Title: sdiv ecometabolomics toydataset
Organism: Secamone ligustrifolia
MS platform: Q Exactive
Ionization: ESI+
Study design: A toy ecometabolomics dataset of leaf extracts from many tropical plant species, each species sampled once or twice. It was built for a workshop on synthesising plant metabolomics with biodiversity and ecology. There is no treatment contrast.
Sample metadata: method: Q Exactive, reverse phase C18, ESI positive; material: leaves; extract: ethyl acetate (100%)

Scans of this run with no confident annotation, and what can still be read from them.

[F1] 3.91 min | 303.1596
69.035;338 <C4H5O+>
71.050;276 <C4H7O+>
91.055;485 <C7H7+>
105.071;747 <C8H9+ loss of C10H14O4>
133.065;105 <C9H9O+ loss of C9H14O3>
175.076;192 <C11H11O2+ loss of C7H12O2>
201.091;1000 <C13H13O2+ loss of C5H10O2>
233.118;98 <C14H17O3+ loss of C4H6O>
271.134;170 <C17H19O3+ loss of CH4O>
303.160;437 <precursor>
Likely formula C18H22O4 ([M+H]+, ion C18H23O4+). Confidence 0.71.

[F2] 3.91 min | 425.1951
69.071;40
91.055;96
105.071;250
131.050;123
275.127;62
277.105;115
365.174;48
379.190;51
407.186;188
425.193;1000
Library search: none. Ranked ion formulas (unconfirmed): C24H26N4NaO2+, score 0.22. Mass differences fit H2O to 407.186. Small ions: 105.071 C8H9+, 91.055 C7H7+, 69.071 C5H9+. Possible markers: 91.055 (benzyl or tropylium).

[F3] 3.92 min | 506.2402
71.050;122 <C4H7O+>
91.055;236 <C7H7+>
105.071;1000 <C8H9+>
133.065;167 <C9H9O+>
153.055;218 <C8H9O3+>
235.061;186 <C12H11O5+>
289.108;111 <C16H17O5+>
307.119;198 <C16H19O6+ loss of C10H17NO3>
453.191;133 <C26H29O7+ loss of 2 H2O + NH3>
471.200;273
Likely formula C26H32O9 ([M+NH4]+, ion C26H36NO9+). This scan alone may not settle the call. Confidence 0.89.

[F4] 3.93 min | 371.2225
91.055;402 <C7H7+>
105.070;725 <C8H9+>
167.107;330 <C10H15O2+>
195.029;438
213.040;153
239.164;418 <C14H23O3+ loss of C9H8O>
249.076;149
299.091;303
353.211;245
371.222;1000 <precursor>
Best ion formula, uncertain: C23H31O4+. Confidence 0.81.

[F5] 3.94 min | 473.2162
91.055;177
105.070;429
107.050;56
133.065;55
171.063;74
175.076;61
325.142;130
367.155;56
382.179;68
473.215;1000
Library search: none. No confident formula. Small ions: 107.050 C7H7O+, 105.070 C8H9+, 91.055 C7H7+. Possible markers: 91.055 (benzyl or tropylium).

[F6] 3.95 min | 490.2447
91.055;518 <C7H7+>
105.070;1000 <C8H9+>
133.065;187 <C9H9O+>
323.149;338 <C17H23O6+ loss of C9H13NO2>
341.159;163
413.188;158
423.182;173 <C25H27O6+ loss of CH9NO2>
437.196;152 <C26H29O6+ loss of 2 H2O + NH3>
455.207;665 <C26H31O7+ loss of H2O + NH3>
473.213;160
Best ion formula, uncertain: C26H36NO8+. Confidence 0.53.

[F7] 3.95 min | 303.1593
69.034;502 <C4H5O+>
91.055;228 <C7H7+>
95.050;53 <C6H7O+>
105.070;1000 <C8H9+ loss of C10H14O4>
127.075;45 <C7H11O2+ loss of C11H12O2>
133.065;170 <C9H9O+ loss of C9H14O3>
139.075;91 <C8H11O2+ loss of C10H12O2>
175.076;294 <C11H11O2+ loss of C7H12O2>
271.133;340
303.159;438 <precursor>
Likely formula C18H22O4 ([M+H]+, ion C18H23O4+). Confidence 0.74.

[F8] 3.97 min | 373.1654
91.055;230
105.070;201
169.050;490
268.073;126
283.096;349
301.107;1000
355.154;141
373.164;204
Likely formula C21H24O6 ([M+H]+, ion C21H25O6+).

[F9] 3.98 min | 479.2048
172.985;187
190.995;165 <C7H4NaO5+>
227.031;44 <C11H8NaO4+>
245.043;1000 <C11H10NaO5+>
277.069;160 <C12H14NaO6+>
379.116;44 <C20H20NaO6+ loss of C6H12O>
410.134;102
479.205;609 <precursor>
Best ion formula, uncertain: C26H32NaO7+. Confidence 0.69.

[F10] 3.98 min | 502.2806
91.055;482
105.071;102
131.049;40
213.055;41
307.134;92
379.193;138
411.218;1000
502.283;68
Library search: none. No confident formula. Small ions: 105.071 C8H9+, 91.055 C7H7+. Possible markers: 91.055 (benzyl or tropylium).

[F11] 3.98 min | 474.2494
91.055;779 <C7H7+>
105.070;168 <C8H9+>
175.076;41 <C11H11O2+>
293.117;51
307.134;105
337.144;75
361.181;69 <C24H25O3+ loss of C2H11NO4>
379.191;168 <C24H27O4+ loss of C2H9NO3>
411.217;1000 <C25H31O5+ loss of CH5NO2>
Best ion formula, uncertain: C26H36NO7+. This ion alone may not settle the call. Confidence 0.64.

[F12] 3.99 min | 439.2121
91.055;1000 <C7H7+>
105.070;134 <C8H9+>
131.050;56 <C9H7O+>
289.123;54 <C20H17O2+ loss of C6H14O4>
293.120;66 <C19H17O3+ loss of C7H14O3>
307.133;122 <C20H19O3+ loss of C6H12O3>
337.144;66 <C21H21O4+ loss of C5H10O2>
361.181;69 <C24H25O3+ loss of C2H6O3>
379.191;199 <C24H27O4+ loss of C2H4O2>
411.217;891 <C25H31O5+ loss of CO>
Best ion formula, uncertain: C26H31O6+. This scan alone may not settle the call. Confidence 0.77.

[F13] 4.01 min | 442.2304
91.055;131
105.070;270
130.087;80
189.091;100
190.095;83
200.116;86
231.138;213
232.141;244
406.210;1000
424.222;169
Best ion formula, uncertain: C26H33O6+. The selected precursor is its M+1 isotope peak.

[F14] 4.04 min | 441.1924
91.055;476 <C7H7+>
105.070;859 <C8H9+>
189.091;240 <C12H13O2+>
199.112;174 <C14H15O+>
231.138;354 <C15H19O2+>
259.133;135
373.178;207
391.190;349
405.207;1000
423.219;272
Best ion formula, uncertain: C25H29O7+. This scan alone may not settle the call. Confidence 0.79.

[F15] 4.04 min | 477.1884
172.985;76
276.041;50
277.047;453 <C15H10NaO4+>
319.058;62
331.094;33
337.068;29 <C17H14NaO6+ loss of C9H16O>
349.105;521 <C19H18NaO5+ loss of C7H12O2>
408.118;463
409.126;89
477.188;1000 <precursor>
Likely formula C26H30O7 ([M+Na]+, ion C26H30NaO7+). Confidence 0.76.

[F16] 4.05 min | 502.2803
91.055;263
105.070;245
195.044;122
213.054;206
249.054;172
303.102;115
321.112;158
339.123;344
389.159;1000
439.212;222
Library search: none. No confident formula. Small ions: 105.070 C8H9+, 91.055 C7H7+. Possible markers: 91.055 (benzyl or tropylium).

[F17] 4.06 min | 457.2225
91.055;1000 <C7H7+>
105.071;922 <C8H9+>
131.050;216 <C9H7O+>
195.045;375 <C13H7O2+>
213.055;496 <C13H9O3+>
239.071;235 <C15H11O3+>
249.055;251 <C16H9O3+>
321.112;271
339.123;416 <C20H19O5+ loss of C6H14O2>
389.160;435 <C21H25O7+ loss of C5H8>
Best ion formula, uncertain: C26H33O7+. Confidence 0.72.

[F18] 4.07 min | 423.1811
91.055;296 <C7H7+>
105.071;613 <C8H9+>
189.091;138 <C12H13O2+>
193.050;262 <C10H9O4+>
199.111;140
219.102;172 <C13H15O3+>
231.138;208 <C15H19O2+ loss of C10H8O4>
235.097;1000 <C13H15O4+ loss of C12H12O2>
405.208;525
423.175;146
Best ion formula, uncertain: C25H27O6+. This scan alone may not settle the call. Confidence 0.89.

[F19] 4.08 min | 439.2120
91.055;1000 <C7H7+>
105.070;294 <C8H9+>
131.050;116 <C9H7O+>
247.133;88 <C15H19O3+ loss of C11H12O3>
307.133;152 <C20H19O3+ loss of C6H12O3>
361.179;101
379.191;238 <C24H27O4+ loss of C2H4O2>
407.187;93 <C25H27O5+ loss of CH4O>
411.217;811 <C25H31O5+ loss of CO>
439.214;156 <precursor>
Best ion formula, uncertain: C26H31O6+. This scan alone may not settle the call. Confidence 0.85.
Candidates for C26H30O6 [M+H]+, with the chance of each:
- C=C1C(C)CC(OC(=O)C=Cc2ccccc2)C2(C)C1C(=O)C=C1C(OC)OC(OC)C12: 0.11
- none of these: 0.89

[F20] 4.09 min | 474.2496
91.055;754 <C7H7+>
105.071;339 <C8H9+>
213.055;83 <C13H9O3+>
293.117;76
339.124;136
361.181;90 <C24H25O3+ loss of C2H11NO4>
379.192;171 <C24H27O4+ loss of C2H9NO3>
389.160;359 <C21H25O7+ loss of C5H11N>
411.217;1000 <C25H31O5+ loss of CH5NO2>
439.215;131 <C26H31O6+ loss of H2O + NH3>
Best ion formula, uncertain: C26H36NO7+. This ion alone may not settle the call. Confidence 0.54.

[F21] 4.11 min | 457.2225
91.055;565 <C7H7+>
105.071;917 <C8H9+>
195.044;379 <C13H7O2+>
213.055;443 <C13H9O3+>
239.071;255 <C15H11O3+>
249.056;318 <C16H9O3+>
303.103;244
321.114;355
339.123;729 <C20H19O5+ loss of C6H14O2>
389.160;1000 <C21H25O7+ loss of C5H8>
Best ion formula, uncertain: C26H33O7+. Confidence 0.72.

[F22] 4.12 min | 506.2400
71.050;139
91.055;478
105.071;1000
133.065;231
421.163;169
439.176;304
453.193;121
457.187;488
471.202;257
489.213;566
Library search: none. No confident formula. Small ions: 105.071 C8H9+, 91.055 C7H7+, 71.050 C4H7O+. Possible markers: 91.055 (benzyl or tropylium).

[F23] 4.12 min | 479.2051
219.063;112 <C10H12NaO4+>
245.042;86
278.077;178 <C12H15NaO6+•>
279.063;213 <C15H12NaO4+>
321.110;317 <C18H18NaO4+ loss of C8H14O3>
333.112;80 <C19H18NaO4+ loss of C7H14O3>
351.121;344 <C19H20NaO5+ loss of C7H12O2>
410.135;483 <C21H23NaO7+•>
411.142;71 <C21H24NaO7+ loss of C5H8>
479.205;1000 <precursor>
Best ion formula, uncertain: C26H32NaO7+. This ion alone may not settle the call. Confidence 0.69.

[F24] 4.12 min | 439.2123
91.055;644 <C7H7+>
105.071;551 <C8H9+>
131.050;428 <C9H7O+>
303.125;203 <C17H19O5+ loss of C9H12O>
339.124;291 <C20H19O5+ loss of C6H12O>
361.182;123 <C24H25O3+ loss of C2H6O3>
389.175;294 <C25H25O4+ loss of CH6O2>
407.185;204
411.218;316 <C25H31O5+ loss of CO>
439.214;1000 <precursor>
Best ion formula, uncertain: C26H31O6+. Confidence 0.80.

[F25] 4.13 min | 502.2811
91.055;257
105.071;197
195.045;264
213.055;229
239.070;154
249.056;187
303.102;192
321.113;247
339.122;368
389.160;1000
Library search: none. No confident formula. Small ions: 105.071 C8H9+, 91.055 C7H7+. Possible markers: 91.055 (benzyl or tropylium).

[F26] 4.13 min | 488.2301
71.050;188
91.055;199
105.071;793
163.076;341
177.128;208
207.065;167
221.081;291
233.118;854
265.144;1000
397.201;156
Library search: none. No confident formula. Small ions: 105.071 C8H9+, 91.055 C7H7+. Possible markers: 91.055 (benzyl or tropylium).

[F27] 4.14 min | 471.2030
67.055;96 <C5H7+>
91.055;320 <C7H7+>
95.050;114 <C6H7O+>
103.055;153 <C8H7+>
105.070;495 <C8H9+>
131.049;1000 <C9H7O+>
251.071;121 <C16H11O3+>
269.081;253
349.142;57
471.201;222 <precursor>
Likely formula C26H30O8 ([M+H]+, ion C26H31O8+). Confidence 0.81.

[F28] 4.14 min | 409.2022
69.071;258 <C5H9+>
91.055;368 <C7H7+>
105.070;1000 <C8H9+>
191.070;230 <C11H11O3+>
203.070;422 <C12H11O3+>
217.122;228 <C14H17O2+ loss of C11H12O3>
259.133;337 <C16H19O3+ loss of C9H10O2>
335.128;456 <C21H19O4+ loss of C4H10O>
391.191;433 <C25H27O4+ loss of H2O>
409.201;767 <precursor>
Likely formula C25H28O5 ([M+H]+, ion C25H29O5+). Confidence 0.85.

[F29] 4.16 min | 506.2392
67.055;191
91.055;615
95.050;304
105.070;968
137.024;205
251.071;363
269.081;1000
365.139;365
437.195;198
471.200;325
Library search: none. No confident formula. Small ions: 105.070 C8H9+, 95.050 C6H7O+, 91.055 C7H7+, 67.055 C5H7+. Possible markers: 91.055 (benzyl or tropylium).

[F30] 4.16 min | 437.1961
71.050;272 <C4H7O+>
91.055;1000 <C7H7+>
105.070;683 <C8H9+>
131.049;467 <C9H7O+>
213.055;124 <C13H9O3+>
301.070;281
317.118;113 <C21H17O3+ loss of C5H12O3>
335.129;166 <C21H19O4+ loss of C5H10O2>
405.172;144 <C25H25O5+ loss of CH4O>
437.199;307 <precursor>
Best ion formula, uncertain: C26H29O6+. Confidence 0.84.
